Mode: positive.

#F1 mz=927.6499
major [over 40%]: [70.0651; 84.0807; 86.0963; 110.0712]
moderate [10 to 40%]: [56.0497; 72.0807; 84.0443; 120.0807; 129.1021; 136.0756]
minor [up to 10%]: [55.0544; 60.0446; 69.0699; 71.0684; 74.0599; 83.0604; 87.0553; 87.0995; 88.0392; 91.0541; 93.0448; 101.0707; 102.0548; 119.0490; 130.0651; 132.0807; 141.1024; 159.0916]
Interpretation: Small ions: 159.0916 C10H11N2+, 136.0756 C8H10NO+, 130.0651 C9H8N+, 129.1021 C6H13N2O+, 120.0807 C8H10N+, 110.0712 C5H8N3+, 102.0548 C4H8NO2+, 101.0707 C4H9N2O+, 91.0541 C7H7+, 87.0553 C3H7N2O+, 86.0963 C5H12N+, 84.0807 C5H10N+, 84.0443 C4H6NO+, 83.0604 C4H7N2+, 74.0599 C3H8NO+, 72.0807 C4H10N+, 70.0651 C4H8N+, 69.0699 C5H9+, 60.0446 C2H6NO+, 56.0497 C3H6N+, 55.0544 C4H7+. Often a marker: 136.0756 (tyrosine immonium), 120.0807 (phenylalanine immonium), 110.0712 (histidine immonium); isomers are possible. tR 5.0 min.

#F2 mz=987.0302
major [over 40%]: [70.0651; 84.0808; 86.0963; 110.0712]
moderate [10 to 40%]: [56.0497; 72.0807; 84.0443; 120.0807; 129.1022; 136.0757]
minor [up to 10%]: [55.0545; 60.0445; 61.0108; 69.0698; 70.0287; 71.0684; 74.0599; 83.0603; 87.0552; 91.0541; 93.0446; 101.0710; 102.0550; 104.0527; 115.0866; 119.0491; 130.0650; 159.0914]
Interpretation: Small ions: 159.0914 C10H11N2+, 136.0757 C8H10NO+, 130.0650 C9H8N+, 129.1022 C6H13N2O+, 120.0807 C8H10N+, 110.0712 C5H8N3+, 102.0550 C4H8NO2+, 101.0710 C4H9N2O+, 91.0541 C7H7+, 87.0552 C3H7N2O+, 86.0963 C5H12N+, 84.0808 C5H10N+, 84.0443 C4H6NO+, 83.0603 C4H7N2+, 74.0599 C3H8NO+, 72.0807 C4H10N+, 70.0651 C4H8N+, 69.0698 C5H9+, 60.0445 C2H6NO+, 56.0497 C3H6N+, 55.0545 C4H7+. Often a marker: 136.0757 (tyrosine immonium), 120.0807 (phenylalanine immonium), 110.0712 (histidine immonium); isomers are possible. tR 5.0 min.

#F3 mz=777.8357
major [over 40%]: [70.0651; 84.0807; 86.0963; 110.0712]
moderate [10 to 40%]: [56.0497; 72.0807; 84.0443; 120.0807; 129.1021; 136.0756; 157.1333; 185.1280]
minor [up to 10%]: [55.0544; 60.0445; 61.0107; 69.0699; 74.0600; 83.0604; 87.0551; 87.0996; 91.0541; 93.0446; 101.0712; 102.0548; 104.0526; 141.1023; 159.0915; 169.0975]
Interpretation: Small ions: 157.1333 C8H17N2O+, 141.1023 C7H13N2O+, 136.0756 C8H10NO+, 129.1021 C6H13N2O+, 120.0807 C8H10N+, 110.0712 C5H8N3+, 102.0548 C4H8NO2+, 101.0712 C4H9N2O+, 93.0446 C5H5N2+, 91.0541 C7H7+, 87.0551 C3H7N2O+, 86.0963 C5H12N+, 84.0807 C5H10N+, 84.0443 C4H6NO+, 83.0604 C4H7N2+, 74.0600 C3H8NO+, 72.0807 C4H10N+, 70.0651 C4H8N+, 69.0699 C5H9+, 60.0445 C2H6NO+, 56.0497 C3H6N+, 55.0544 C4H7+. Often a marker: 136.0756 (tyrosine immonium), 120.0807 (phenylalanine immonium), 110.0712 (histidine immonium); isomers are possible. tR 5.0 min.

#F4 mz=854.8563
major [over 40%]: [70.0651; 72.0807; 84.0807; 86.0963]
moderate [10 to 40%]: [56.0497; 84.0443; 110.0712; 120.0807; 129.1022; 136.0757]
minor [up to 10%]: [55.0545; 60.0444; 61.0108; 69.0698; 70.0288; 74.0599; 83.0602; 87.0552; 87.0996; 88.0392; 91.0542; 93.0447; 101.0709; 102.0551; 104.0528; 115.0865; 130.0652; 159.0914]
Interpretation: Small ions: 159.0914 C10H11N2+, 136.0757 C8H10NO+, 130.0652 C9H8N+, 129.1022 C6H13N2O+, 120.0807 C8H10N+, 110.0712 C5H8N3+, 102.0551 C4H8NO2+, 101.0709 C4H9N2O+, 91.0542 C7H7+, 87.0552 C3H7N2O+, 86.0963 C5H12N+, 84.0807 C5H10N+, 84.0443 C4H6NO+, 83.0602 C4H7N2+, 74.0599 C3H8NO+, 72.0807 C4H10N+, 70.0651 C4H8N+, 70.0288 C3H4NO+, 69.0698 C5H9+, 60.0444 C2H6NO+, 56.0497 C3H6N+, 55.0545 C4H7+. Often a marker: 136.0757 (tyrosine immonium), 120.0807 (phenylalanine immonium), 110.0712 (histidine immonium); isomers are possible. tR 5.0 min.

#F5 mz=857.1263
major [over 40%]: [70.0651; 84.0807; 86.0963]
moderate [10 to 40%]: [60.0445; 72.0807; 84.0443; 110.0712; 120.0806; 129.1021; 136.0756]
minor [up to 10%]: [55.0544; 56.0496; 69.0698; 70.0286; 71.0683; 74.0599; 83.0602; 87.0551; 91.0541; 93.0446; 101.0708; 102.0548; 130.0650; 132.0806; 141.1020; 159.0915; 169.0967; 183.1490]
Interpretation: Small ions: 159.0915 C10H11N2+, 136.0756 C8H10NO+, 130.0650 C9H8N+, 129.1021 C6H13N2O+, 120.0806 C8H10N+, 110.0712 C5H8N3+, 102.0548 C4H8NO2+, 91.0541 C7H7+, 87.0551 C3H7N2O+, 86.0963 C5H12N+, 84.0807 C5H10N+, 84.0443 C4H6NO+, 83.0602 C4H7N2+, 72.0807 C4H10N+, 70.0651 C4H8N+, 60.0445 C2H6NO+, 56.0496 C3H6N+, 55.0544 C4H7+. Often a marker: 136.0756 (tyrosine immonium), 120.0806 (phenylalanine immonium), 110.0712 (histidine immonium); isomers are possible. tR 5.0 min.

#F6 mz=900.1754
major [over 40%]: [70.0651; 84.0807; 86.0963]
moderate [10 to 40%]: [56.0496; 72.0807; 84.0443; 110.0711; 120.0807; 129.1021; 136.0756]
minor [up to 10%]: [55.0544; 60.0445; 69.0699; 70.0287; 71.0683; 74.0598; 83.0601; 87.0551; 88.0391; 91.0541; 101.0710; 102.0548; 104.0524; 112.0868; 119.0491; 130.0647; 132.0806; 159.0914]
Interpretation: Small ions: 159.0914 C10H11N2+, 136.0756 C8H10NO+, 129.1021 C6H13N2O+, 120.0807 C8H10N+, 110.0711 C5H8N3+, 102.0548 C4H8NO2+, 101.0710 C4H9N2O+, 91.0541 C7H7+, 87.0551 C3H7N2O+, 86.0963 C5H12N+, 84.0807 C5H10N+, 84.0443 C4H6NO+, 83.0601 C4H7N2+, 74.0598 C3H8NO+, 72.0807 C4H10N+, 70.0651 C4H8N+, 69.0699 C5H9+, 60.0445 C2H6NO+, 56.0496 C3H6N+, 55.0544 C4H7+. Often a marker: 136.0756 (tyrosine immonium), 120.0807 (phenylalanine immonium), 110.0711 (histidine immonium); isomers are possible. tR 5.0 min.

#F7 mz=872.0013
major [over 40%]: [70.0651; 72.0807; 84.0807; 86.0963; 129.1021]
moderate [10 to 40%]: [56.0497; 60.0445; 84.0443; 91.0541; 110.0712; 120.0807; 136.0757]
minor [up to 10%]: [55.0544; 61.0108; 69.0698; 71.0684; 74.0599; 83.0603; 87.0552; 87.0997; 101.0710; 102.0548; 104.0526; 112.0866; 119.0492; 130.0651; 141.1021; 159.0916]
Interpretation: Small ions: 159.0916 C10H11N2+, 136.0757 C8H10NO+, 129.1021 C6H13N2O+, 120.0807 C8H10N+, 110.0712 C5H8N3+, 102.0548 C4H8NO2+, 101.0710 C4H9N2O+, 91.0541 C7H7+, 87.0552 C3H7N2O+, 86.0963 C5H12N+, 84.0807 C5H10N+, 84.0443 C4H6NO+, 83.0603 C4H7N2+, 74.0599 C3H8NO+, 72.0807 C4H10N+, 70.0651 C4H8N+, 69.0698 C5H9+, 60.0445 C2H6NO+, 56.0497 C3H6N+, 55.0544 C4H7+. Often a marker: 136.0757 (tyrosine immonium), 120.0807 (phenylalanine immonium), 110.0712 (histidine immonium); isomers are possible. tR 5.0 min.

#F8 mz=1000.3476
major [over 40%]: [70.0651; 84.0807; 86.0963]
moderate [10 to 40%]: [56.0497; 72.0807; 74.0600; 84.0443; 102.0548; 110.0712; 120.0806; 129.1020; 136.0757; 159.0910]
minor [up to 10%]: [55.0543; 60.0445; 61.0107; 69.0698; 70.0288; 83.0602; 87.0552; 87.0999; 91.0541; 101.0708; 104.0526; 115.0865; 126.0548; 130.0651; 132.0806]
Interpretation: Small ions: 159.0910 C10H11N2+, 136.0757 C8H10NO+, 132.0806 C9H10N+, 130.0651 C9H8N+, 129.1020 C6H13N2O+, 126.0548 C6H8NO2+, 120.0806 C8H10N+, 115.0865 C5H11N2O+, 110.0712 C5H8N3+, 102.0548 C4H8NO2+, 101.0708 C4H9N2O+, 91.0541 C7H7+, 87.0552 C3H7N2O+, 86.0963 C5H12N+, 84.0807 C5H10N+, 84.0443 C4H6NO+, 83.0602 C4H7N2+, 74.0600 C3H8NO+, 72.0807 C4H10N+, 70.0651 C4H8N+, 70.0288 C3H4NO+, 69.0698 C5H9+, 60.0445 C2H6NO+, 56.0497 C3H6N+, 55.0543 C4H7+. Often a marker: 136.0757 (tyrosine immonium), 120.0806 (phenylalanine immonium), 110.0712 (histidine immonium); isomers are possible. tR 5.0 min.

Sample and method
Source: Mus musculus
Acquired on: Q Exactive
Dataset: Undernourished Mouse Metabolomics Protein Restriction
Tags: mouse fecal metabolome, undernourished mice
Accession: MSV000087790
